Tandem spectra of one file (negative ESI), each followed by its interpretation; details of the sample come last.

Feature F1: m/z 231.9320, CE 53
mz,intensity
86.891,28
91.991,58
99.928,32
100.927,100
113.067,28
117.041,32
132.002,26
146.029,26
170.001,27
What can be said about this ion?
Reads as inorganic or metal-containing ion. This scan alone may not settle the call. Estimated probability 0.78. Elutes at 10.2 min.

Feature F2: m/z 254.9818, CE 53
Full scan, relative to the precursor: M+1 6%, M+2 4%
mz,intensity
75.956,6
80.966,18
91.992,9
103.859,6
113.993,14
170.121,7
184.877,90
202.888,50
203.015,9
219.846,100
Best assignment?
Reads as inorganic or metal-containing ion. Estimated probability 0.80. Elutes at 10.4 min.

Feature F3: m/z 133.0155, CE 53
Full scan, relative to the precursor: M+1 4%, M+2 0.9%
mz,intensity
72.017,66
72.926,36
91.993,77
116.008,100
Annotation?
Ion formula probably C5HN4O-. This scan alone may not settle the call. Some main peaks are unassigned, so the spectrum may be mixed. Elutes at 10.4 min.

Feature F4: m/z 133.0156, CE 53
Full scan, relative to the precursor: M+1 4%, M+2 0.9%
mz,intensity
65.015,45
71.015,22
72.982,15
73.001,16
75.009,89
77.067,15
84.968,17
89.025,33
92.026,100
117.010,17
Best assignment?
Losses from the precursor: CO2 to 89.025. Likely formula C4H6O5 ([M-H]-, ion C4H5O5-). Some main peaks are unassigned, so the spectrum may be mixed. Elutes at 10.5 min.

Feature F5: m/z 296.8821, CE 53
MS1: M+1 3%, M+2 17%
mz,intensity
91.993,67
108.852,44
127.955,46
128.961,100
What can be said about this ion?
Reads as inorganic or metal-containing ion. Estimated probability 0.65. Elutes at 10.6 min.

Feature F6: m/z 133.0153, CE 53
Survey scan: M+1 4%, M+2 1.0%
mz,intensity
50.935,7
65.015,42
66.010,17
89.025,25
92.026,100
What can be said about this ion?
Ion formula probably C5HN4O-. Some main peaks are unassigned, so the spectrum may be mixed. Elutes at 10.6 min.

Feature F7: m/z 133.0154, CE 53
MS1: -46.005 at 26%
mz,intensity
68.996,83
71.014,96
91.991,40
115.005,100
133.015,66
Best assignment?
Ion formula probably C5HN4O-. This scan alone may not settle the call. Some main peaks are unassigned, so the spectrum may be mixed. Elutes at 10.8 min.

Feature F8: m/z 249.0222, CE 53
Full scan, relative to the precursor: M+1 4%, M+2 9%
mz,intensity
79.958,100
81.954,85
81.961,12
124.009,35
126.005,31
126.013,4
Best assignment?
Composition C4H13N2O6S2-; not identified further. This scan alone may not settle the call. Elutes at 10.9 min.

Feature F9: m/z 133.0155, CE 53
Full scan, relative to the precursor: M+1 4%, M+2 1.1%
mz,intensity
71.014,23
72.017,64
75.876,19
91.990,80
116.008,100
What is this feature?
Ion formula probably C5HN4O-. This scan alone may not settle the call. Some main peaks are unassigned, so the spectrum may be mixed. Elutes at 11.1 min.

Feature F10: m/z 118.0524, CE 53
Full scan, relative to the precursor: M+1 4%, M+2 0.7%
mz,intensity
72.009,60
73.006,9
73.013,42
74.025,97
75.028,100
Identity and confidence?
Fragments with one fitting formula: 74.025 C2H4NO2-, 72.009 C2H2NO2-. Formula: undetermined. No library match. Elutes at 11.2 min.

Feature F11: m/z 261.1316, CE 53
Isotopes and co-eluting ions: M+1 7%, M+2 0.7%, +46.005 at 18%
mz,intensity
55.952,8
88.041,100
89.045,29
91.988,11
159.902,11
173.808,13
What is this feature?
Ion formula probably C8H17N6O4-. This scan alone may not settle the call. Estimated probability 0.80. Elutes at 11.3 min.

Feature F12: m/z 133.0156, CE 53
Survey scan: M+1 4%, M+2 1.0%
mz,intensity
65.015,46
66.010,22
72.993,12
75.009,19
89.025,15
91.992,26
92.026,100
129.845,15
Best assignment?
Ion formula probably C5HN4O-. Some main peaks are unassigned, so the spectrum may be mixed. Elutes at 11.4 min.

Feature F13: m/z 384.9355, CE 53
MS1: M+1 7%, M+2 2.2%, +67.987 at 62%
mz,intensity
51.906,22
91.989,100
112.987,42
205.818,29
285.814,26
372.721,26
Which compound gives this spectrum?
Reads as inorganic or metal-containing ion. Estimated probability 0.65. Elutes at 11.6 min.

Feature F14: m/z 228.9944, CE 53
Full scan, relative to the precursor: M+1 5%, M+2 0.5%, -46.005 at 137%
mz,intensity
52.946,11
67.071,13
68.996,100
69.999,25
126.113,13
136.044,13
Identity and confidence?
Composition C4H3F6O4-; not identified further. This scan alone may not settle the call. Estimated probability 0.96. Elutes at 11.7 min.

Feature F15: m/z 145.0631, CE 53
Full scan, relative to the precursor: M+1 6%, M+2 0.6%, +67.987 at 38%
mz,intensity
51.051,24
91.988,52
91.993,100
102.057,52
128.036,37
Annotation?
Losses from the precursor: NH3 to 128.036, HNCO to 102.057. Formula: undetermined. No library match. Elutes at 11.8 min.

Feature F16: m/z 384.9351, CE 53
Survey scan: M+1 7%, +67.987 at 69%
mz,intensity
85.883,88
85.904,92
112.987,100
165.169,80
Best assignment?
Reads as inorganic or metal-containing ion. Estimated probability 0.65. Elutes at 11.9 min.

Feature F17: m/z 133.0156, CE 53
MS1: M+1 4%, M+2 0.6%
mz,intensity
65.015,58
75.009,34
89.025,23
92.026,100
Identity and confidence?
Ion formula probably C5HN4O-. Some main peaks are unassigned, so the spectrum may be mixed. Elutes at 12.5 min.

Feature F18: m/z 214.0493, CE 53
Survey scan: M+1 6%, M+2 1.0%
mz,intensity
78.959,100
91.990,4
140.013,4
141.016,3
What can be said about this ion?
Likely glycerol-3-phosphoethanolamine, NCCOP(=O)(O)OCC(O)CO (C5H14NO6P, [M-H]-). Estimated probability 0.76. Elutes at 12.7 min.
Chance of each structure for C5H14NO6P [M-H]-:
glycerol-3-phosphoethanolamine, NCCOP(=O)(O)OCC(O)CO, p=0.76
NCCOP(=O)(O)OC(CO)CO (in silico), p=0.03
something else, p=0.21

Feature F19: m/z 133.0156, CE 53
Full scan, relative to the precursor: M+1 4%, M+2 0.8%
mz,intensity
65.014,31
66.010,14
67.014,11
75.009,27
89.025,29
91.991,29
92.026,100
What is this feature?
Ion formula probably C5HN4O-. Some main peaks are unassigned, so the spectrum may be mixed. Elutes at 13.0 min.

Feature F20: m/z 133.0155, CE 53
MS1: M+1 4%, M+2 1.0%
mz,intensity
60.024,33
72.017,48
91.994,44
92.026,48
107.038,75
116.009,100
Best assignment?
Ion formula probably C5HN4O-. This scan alone may not settle the call. Some main peaks are unassigned, so the spectrum may be mixed. Elutes at 13.1 min.

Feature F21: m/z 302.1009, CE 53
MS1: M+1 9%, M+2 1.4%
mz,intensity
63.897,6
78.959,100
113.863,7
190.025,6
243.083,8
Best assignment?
Composition C9H21NO8P-; not identified further. Estimated probability 0.92. Elutes at 13.4 min.
Chance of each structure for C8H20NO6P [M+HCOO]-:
Glycero-3-phosphocholine, C[N+](C)(C)CCOP(=O)([O-])OCC(O)CO, p=0.27
something else, p=0.73

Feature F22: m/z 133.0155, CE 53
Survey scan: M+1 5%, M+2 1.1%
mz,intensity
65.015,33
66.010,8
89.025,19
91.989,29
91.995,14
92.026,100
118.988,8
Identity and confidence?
Ion formula probably C5HN4O-. Some main peaks are unassigned, so the spectrum may be mixed. Elutes at 13.4 min.

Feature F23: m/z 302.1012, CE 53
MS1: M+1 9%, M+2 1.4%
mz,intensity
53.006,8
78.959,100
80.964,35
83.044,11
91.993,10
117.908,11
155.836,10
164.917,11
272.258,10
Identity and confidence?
Likely formula C7H18NO6P ([M+CH3COO]-, ion C9H21NO8P-). Another ion of the same compound would help confirm this. Estimated probability 0.80. Elutes at 13.4 min.

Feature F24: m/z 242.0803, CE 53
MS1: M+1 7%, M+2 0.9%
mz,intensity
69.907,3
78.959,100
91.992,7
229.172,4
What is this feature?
Likely formula C7H18NO6P ([M-H]-, ion C7H17NO6P-). This scan alone may not settle the call. Estimated probability 0.93. Elutes at 13.5 min.
Chance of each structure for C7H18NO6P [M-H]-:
CN(C)CCOP(=O)(O)OCC(O)CO, p=0.30
something else, p=0.70

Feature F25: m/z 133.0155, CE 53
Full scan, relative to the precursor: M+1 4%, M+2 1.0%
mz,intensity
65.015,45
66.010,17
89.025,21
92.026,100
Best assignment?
Ion formula probably C5HN4O-. Some main peaks are unassigned, so the spectrum may be mixed. Elutes at 13.8 min.

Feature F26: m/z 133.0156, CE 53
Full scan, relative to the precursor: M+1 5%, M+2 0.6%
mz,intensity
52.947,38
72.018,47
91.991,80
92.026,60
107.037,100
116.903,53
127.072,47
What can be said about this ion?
Ion formula probably C5HN4O-. This scan alone may not settle the call. Some main peaks are unassigned, so the spectrum may be mixed. Elutes at 14.1 min.

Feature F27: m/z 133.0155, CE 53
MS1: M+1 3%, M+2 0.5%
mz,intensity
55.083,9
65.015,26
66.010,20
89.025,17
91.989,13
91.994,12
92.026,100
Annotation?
Ion formula probably C5HN4O-. Some main peaks are unassigned, so the spectrum may be mixed. Elutes at 14.6 min.

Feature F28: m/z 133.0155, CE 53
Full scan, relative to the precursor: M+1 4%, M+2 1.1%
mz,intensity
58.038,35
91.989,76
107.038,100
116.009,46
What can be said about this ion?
Ion formula probably C5HN4O-. This scan alone may not settle the call. Some main peaks are unassigned, so the spectrum may be mixed. Elutes at 15.0 min.

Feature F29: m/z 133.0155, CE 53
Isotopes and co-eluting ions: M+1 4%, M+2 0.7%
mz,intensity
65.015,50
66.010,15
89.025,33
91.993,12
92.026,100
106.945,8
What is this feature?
Ion formula probably C5HN4O-. Some main peaks are unassigned, so the spectrum may be mixed. Elutes at 15.1 min.

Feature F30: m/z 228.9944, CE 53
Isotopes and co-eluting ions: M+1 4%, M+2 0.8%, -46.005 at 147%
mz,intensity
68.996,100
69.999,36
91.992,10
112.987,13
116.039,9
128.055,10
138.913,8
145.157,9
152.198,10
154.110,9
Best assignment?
Composition C4H3F6O4-; not identified further. This scan alone may not settle the call. Estimated probability 0.97. Elutes at 15.1 min.

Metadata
MS platform: Thermo Q Exactive Orbitrap
Run type: pooled QC
Sample metadata: sample source: Quality Control; chromatography: HILIC; Merck SeQuant ZIC-HILIC (150 x 2.1 mm, 5 µm); treatment group: Quality Control
Study: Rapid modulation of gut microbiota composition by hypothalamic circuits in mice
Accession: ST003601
